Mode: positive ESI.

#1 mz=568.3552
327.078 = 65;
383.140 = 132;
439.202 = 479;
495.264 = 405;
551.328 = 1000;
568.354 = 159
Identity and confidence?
Mass differences fit NH3 to 551.328. C34H51NO4P+; most likely C34H47O4P as [M+NH4]+. No structure assigned. Estimated probability 0.90. RT 5.7 min.
Ranked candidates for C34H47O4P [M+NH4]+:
- 22% bis(2,4-ditert-butylphenyl) phenyl phosphate, CC(C)(C)c1ccc(OP(=O)(Oc2ccccc2)Oc2ccc(C(C)(C)C)cc2C(C)(C)C)c(C(C)(C)C)c1
- 12% CC(C)(C)c1ccc(OP(=O)(Oc2ccc(C(C)(C)C)cc2)Oc2ccc(C(C)(C)C)cc2C(C)(C)C)cc1 (in silico)
- 66% not listed

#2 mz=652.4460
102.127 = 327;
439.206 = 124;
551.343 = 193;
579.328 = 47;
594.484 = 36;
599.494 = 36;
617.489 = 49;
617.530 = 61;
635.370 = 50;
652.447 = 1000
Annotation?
By mass alone: 102.127 C6H16N+. RT 5.7 min.

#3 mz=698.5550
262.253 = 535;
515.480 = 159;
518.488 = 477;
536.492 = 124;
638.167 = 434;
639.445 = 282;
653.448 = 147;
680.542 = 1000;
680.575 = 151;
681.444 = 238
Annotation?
Mass differences fit H2O to 680.542, C6H12O6 to 518.488. Likely the lipid HexCer 34:2;O2 (C40H75NO8, [M+H]+). RT 5.7 min.

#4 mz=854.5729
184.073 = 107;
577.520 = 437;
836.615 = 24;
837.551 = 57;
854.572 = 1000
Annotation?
Tentative composition C43H85NO13P+. Estimated probability 0.59. RT 5.7 min.

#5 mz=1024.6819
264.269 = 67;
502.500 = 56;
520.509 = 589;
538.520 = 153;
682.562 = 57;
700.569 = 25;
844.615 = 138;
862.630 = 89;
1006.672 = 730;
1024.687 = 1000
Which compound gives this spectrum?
Mass differences fit H2O to 1006.672, C6H10O5 to 862.630, C6H12O6 to 844.615. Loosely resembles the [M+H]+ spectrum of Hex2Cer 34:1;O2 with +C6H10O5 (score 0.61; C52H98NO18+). RT 5.7 min.

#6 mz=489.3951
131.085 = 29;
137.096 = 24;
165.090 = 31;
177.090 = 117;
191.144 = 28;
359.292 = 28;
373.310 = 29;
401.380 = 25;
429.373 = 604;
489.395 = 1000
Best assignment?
Mass differences fit C2H4O2 to 429.373. Composition C31H53O4+; not identified further. A better scan would help confirm this. Estimated probability 0.96. RT 5.8 min.

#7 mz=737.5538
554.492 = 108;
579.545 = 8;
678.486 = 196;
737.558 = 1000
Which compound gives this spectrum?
Tentative composition C40H79N2NaO6P+. Estimated probability 0.68. RT 5.8 min.

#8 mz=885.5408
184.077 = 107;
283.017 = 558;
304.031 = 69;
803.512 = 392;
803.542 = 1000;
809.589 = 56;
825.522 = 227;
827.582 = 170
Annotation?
Likely the lipid PI 36:2 (C45H83O13P, [M+Na]+). This ion alone may not settle the call. Estimated probability 0.76. RT 5.9 min.

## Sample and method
Run details: run type: pooled QC; method: positive mode QTOF
Dataset: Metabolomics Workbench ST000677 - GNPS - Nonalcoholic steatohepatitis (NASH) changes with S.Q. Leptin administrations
